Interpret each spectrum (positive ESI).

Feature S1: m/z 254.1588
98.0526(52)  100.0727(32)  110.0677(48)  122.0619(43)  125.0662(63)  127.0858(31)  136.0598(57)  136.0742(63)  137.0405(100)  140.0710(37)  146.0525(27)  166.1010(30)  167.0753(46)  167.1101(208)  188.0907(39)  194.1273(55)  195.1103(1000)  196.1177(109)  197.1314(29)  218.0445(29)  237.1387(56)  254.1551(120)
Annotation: [M+H]+ of C11H19N5O2; a weak lead is Verpacamide A, NC(N)=NCCCC1NC(=O)C2CCCN2C1=O or something close to it. A better scan would help confirm this. Estimated probability 0.57. Observed at 31 s.
Possible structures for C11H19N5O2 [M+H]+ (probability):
- Verpacamide A, NC(N)=NCCCC1NC(=O)C2CCCN2C1=O, p=0.57
- other, p=0.43

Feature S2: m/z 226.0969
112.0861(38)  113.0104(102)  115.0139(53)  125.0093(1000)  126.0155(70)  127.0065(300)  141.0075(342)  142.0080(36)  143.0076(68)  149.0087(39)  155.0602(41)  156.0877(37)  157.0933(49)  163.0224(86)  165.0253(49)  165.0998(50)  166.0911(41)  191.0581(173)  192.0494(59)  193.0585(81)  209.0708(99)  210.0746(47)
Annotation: Ion formula probably C12H17ClNO+. A better scan would help confirm this. Some main peaks are unassigned, so the spectrum may be mixed. Observed at 143 s.

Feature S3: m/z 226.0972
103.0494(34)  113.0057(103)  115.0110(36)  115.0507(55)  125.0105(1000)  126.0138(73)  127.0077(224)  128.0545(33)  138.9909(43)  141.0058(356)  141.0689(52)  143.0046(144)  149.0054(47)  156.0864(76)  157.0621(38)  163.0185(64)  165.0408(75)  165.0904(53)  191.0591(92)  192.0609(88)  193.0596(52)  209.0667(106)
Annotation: Ion formula probably C12H17ClNO+. A better scan would help confirm this. Some main peaks are unassigned, so the spectrum may be mixed. Observed at 145 s.

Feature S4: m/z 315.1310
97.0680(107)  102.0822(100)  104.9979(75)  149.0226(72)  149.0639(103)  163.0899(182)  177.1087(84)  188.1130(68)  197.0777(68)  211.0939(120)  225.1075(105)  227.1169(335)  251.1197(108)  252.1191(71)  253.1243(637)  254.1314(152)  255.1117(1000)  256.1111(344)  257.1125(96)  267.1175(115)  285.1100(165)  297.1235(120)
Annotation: C17H19N2O4+; most likely C17H18N2O4 as [M+H]+. No structure assigned. A better scan would help confirm this. Estimated probability 0.91. Observed at 157 s.
Possible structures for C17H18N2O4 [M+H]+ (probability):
- DMCM, CCc1c(C(=O)OC)ncc2[nH]c3cc(OC)c(OC)cc3c12, p=0.15
- other, p=0.85

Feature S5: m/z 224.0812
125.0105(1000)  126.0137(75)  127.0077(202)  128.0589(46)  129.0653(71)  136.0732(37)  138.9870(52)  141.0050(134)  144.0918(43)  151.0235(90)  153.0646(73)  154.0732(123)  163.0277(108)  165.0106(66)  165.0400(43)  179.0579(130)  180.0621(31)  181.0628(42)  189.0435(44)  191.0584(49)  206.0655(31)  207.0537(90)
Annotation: Ion formula probably C12H15ClNO+. A better scan would help confirm this. Some main peaks are unassigned, so the spectrum may be mixed. Observed at 165 s.

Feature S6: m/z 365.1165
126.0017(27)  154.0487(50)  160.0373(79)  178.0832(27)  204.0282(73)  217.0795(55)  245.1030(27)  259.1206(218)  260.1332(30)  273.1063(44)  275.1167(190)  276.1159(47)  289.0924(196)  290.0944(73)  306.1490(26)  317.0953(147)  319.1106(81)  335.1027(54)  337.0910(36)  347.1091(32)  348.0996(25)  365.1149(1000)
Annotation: Ranked ion formulas (unconfirmed): C17H21N2O5S+ 0.51. The first would be C17H20N2O5S as [M+H]+. Assuming C17H21N2O5S+: main product ions: 335.1027 C16H19N2O4S+, 319.1106 C16H19N2O3S+, 317.0953 C16H17N2O3S+, 204.0282 C10H6NO4+. Neutral losses: CH2O2 to 319.1106. Observed at 181 s.

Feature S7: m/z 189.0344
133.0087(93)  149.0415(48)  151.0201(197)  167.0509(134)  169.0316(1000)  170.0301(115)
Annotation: Ion formula probably C5H10NaO6+. Another ion of the same compound would help confirm this. Some main peaks are unassigned, so the spectrum may be mixed. Observed at 186 s.

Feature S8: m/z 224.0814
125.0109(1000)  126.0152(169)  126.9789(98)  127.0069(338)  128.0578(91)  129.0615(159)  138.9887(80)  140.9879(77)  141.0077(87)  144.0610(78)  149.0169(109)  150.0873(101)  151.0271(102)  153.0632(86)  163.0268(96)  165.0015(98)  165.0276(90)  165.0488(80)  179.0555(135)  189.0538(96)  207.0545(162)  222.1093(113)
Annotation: Ion formula C12H15ClNO+; adduct and structure open. A better scan would help confirm this. Some main peaks are unassigned, so the spectrum may be mixed. Observed at 194 s.

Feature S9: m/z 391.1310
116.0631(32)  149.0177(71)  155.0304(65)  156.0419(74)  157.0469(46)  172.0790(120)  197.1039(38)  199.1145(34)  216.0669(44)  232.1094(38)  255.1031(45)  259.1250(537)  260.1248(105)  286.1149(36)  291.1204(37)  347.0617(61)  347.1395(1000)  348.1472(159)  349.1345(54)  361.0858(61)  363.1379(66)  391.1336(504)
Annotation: Ranked ion formulas (unconfirmed): C19H23N2O5S+ 0.37. Neutral losses: CO2 to 347.1395. Observed at 208 s.

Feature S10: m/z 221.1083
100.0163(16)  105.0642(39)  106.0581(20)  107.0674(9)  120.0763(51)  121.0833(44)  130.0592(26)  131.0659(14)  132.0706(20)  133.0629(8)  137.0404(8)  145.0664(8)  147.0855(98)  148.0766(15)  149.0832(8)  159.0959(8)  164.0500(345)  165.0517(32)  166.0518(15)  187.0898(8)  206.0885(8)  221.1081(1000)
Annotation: Ion formula probably C12H17N2S+. Observed at 209 s.

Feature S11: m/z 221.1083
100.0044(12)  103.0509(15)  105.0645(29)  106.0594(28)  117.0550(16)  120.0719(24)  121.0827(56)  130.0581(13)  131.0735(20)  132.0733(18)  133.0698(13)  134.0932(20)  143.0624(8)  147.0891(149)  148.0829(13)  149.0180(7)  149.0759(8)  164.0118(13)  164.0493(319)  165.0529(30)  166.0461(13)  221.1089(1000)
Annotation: Ion formula probably C12H17N2S+. Observed at 210 s.

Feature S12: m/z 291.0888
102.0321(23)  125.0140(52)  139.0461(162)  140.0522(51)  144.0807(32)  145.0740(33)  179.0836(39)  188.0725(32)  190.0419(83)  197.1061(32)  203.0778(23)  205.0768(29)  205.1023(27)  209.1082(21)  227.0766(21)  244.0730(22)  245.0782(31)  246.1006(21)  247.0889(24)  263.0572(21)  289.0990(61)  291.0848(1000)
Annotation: Neutral losses: C2H4 to 263.0572. Fragments with one fitting formula: 144.0807 C10H10N+. Observed at 215 s.

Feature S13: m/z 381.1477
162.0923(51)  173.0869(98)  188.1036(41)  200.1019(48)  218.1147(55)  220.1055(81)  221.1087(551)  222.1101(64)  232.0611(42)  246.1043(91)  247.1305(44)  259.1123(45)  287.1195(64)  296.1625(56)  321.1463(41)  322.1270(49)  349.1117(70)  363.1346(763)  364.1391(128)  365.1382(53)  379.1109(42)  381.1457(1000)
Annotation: Assigned ions: 363.1346 C18H23N2O4S+, 287.1195 C16H19N2OS+, 232.0611 C12H10NO4+, 162.0923 C10H12NO+. [M+H]+ of C18H24N2O5S; best candidate, uncertain: Amosulalol, COc1ccccc1OCCNCC(O)c1ccc(C)c(S(N)(=O)=O)c1. Estimated probability 0.58. Observed at 218 s.
Possible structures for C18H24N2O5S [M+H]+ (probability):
- Amosulalol, COc1ccccc1OCCNCC(O)c1ccc(C)c(S(N)(=O)=O)c1, p=0.58
- other, p=0.42

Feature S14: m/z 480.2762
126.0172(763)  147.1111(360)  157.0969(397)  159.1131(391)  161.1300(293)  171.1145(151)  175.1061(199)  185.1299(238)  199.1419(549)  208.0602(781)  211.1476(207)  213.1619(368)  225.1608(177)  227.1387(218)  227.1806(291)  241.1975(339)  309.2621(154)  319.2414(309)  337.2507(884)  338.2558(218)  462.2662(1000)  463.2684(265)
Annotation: Assigned ions: 462.2662 C26H40NO4S+, 337.2507 C24H33O+. C26H42NO5S+; most likely C26H41NO5S as [M+H]+. No structure assigned. Class: Steroids and steroid derivatives. Estimated probability 0.71. Observed at 225 s.

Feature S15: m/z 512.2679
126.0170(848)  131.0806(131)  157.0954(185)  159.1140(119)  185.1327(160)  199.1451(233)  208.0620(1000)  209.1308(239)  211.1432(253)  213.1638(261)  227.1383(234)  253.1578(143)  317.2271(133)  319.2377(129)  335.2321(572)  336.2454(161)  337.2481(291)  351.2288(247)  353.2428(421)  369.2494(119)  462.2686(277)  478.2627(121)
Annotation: C26H42NO7S+; most likely C26H41NO7S as [M+H]+. No structure assigned. Class: Steroids and steroid derivatives. A better scan would help confirm this. Estimated probability 0.73. Observed at 229 s.
Possible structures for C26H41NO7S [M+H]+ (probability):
- CC(CCC(=O)NCCS(=O)(=O)O)C1CCC2C3C(=O)CC4CC(O)CCC4(C)C3CC(=O)C12C (in silico), p=0.10
- other, p=0.90

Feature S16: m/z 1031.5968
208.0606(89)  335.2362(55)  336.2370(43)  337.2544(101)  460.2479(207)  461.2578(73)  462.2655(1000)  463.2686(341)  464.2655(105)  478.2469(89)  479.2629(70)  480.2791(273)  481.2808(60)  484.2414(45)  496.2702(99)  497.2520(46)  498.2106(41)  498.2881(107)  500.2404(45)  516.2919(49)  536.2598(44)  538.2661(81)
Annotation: Ion formula probably C52H91N2O14S2+. A better scan would help confirm this. Estimated probability 0.90. Observed at 232 s.
Possible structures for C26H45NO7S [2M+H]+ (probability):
- Taurocholic acid, CC(CCC(=O)NCCS(=O)(=O)O)C1CCC2C3C(O)CC4CC(O)CCC4(C)C3CC(O)C12C, p=0.19
- CC(CCC(=O)NCCS(=O)(=O)O)C1CCC2C3C(O)CC4CC(O)CCC4(C)C3C(O)CC12C, p=0.03
- other, p=0.78

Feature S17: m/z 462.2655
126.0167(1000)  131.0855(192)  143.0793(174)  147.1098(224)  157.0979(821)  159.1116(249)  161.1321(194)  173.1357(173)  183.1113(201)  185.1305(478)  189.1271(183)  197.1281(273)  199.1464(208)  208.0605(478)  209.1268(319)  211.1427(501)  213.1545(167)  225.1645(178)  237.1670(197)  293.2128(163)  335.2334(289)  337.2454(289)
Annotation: Fragment formulas: 335.2334 C24H31O+, 237.1670 C15H25S+, 208.0605 C10H10NO4+, 199.1464 C15H19+, 185.1305 C14H17+, 161.1321 C12H17+. Ion formula probably C26H40NO4S+. Estimated probability 0.73. Observed at 233 s.

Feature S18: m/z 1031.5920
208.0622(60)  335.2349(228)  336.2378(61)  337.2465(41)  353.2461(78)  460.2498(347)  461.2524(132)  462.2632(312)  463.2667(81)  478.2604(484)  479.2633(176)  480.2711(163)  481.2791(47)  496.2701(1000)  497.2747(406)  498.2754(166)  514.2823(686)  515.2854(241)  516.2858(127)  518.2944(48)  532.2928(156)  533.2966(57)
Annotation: Fragment formulas: 337.2465 C19H33N2O3+, 208.0622 C7H14NO4S+. Ion formula probably C52H91N2O14S2+. Estimated probability 0.69. Observed at 237 s.

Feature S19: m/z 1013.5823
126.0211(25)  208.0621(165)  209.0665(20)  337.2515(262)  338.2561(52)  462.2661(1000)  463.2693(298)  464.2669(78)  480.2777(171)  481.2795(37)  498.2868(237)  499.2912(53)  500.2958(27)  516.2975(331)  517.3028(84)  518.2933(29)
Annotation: Ion formula probably C52H89N2O13S2+. Another ion of the same compound would help confirm this. Estimated probability 0.68. Observed at 247 s.

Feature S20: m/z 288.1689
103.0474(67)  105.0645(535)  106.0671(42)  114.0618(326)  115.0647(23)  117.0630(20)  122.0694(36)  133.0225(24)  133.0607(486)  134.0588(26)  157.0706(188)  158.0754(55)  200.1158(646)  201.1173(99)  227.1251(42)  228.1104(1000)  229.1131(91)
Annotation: Ion formula C16H22N3O2+; adduct and structure open. A better scan would help confirm this. Some main peaks are unassigned, so the spectrum may be mixed. Observed at 249 s.

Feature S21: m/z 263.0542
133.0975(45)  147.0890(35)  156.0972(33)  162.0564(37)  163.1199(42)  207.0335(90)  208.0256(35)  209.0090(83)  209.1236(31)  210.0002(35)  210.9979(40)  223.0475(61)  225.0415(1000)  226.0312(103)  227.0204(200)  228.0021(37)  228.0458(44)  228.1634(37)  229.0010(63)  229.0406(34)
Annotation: Reads as siloxane background ion. Estimated probability 0.95. Observed at 282 s.

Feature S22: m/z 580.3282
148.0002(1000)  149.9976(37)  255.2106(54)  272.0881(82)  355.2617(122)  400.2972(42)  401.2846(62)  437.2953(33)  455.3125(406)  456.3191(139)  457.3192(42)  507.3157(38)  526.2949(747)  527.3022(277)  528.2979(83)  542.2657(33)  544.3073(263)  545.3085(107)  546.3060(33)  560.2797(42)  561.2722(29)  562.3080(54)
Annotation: Main product ions: 255.2106 C19H27+, 148.0002 C5H3NNaO3+. [M+Na]+ of C29H51NO7S; a weak lead is CC(CCCC(C)C1CCC2C3C(O)CC4CC(O)CCC4(C)C3CC(O)C12C)C(=O)NCCS(=O)(=O)O or something close to it. Class: Steroids and steroid derivatives. Estimated probability 0.51. Observed at 289 s.
Possible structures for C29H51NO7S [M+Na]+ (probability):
- CC(CCCC(C)C1CCC2C3C(O)CC4CC(O)CCC4(C)C3CC(O)C12C)C(=O)NCCS(=O)(=O)O, p=0.17
- CC(CCCC(C)C1C(O)CC2C3C(O)CC4CC(O)CCC4(C)C3CCC21C)C(=O)NCCS(=O)(=O)O (in silico), p=0.07
- other, p=0.76

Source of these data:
Source given for the study: animalia
Instrument: maXis
Preparation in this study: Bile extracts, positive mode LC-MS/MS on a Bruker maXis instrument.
Material: bile
Method: positive mode LC-MS/MS, maXis
Data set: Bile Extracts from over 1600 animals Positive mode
